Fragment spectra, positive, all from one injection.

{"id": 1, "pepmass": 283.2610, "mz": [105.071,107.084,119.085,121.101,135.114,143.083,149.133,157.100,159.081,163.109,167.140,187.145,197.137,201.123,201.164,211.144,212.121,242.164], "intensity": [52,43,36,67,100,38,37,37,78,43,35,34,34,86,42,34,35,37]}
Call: No formula scored well. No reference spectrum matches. RT = 10.8 min

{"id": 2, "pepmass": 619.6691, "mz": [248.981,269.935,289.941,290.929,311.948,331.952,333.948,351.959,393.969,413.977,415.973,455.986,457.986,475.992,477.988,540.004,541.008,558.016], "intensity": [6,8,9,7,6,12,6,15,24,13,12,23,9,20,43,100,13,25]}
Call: Likely inorganic or metal-containing ion. RT = 11.6 min

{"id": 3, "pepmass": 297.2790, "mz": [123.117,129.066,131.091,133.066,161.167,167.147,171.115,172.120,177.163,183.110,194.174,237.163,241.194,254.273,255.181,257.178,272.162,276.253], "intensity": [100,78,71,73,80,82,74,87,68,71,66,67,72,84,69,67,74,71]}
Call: Tentative composition C19H37O2+. Some main peaks are unassigned, so the spectrum may be mixed. RT = 14.9 min

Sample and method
Instrument: maXis
Run details: run type: blank
Title: Cave Bacteria Metabolic Profiling
Tags: Cave Bacteria
Repository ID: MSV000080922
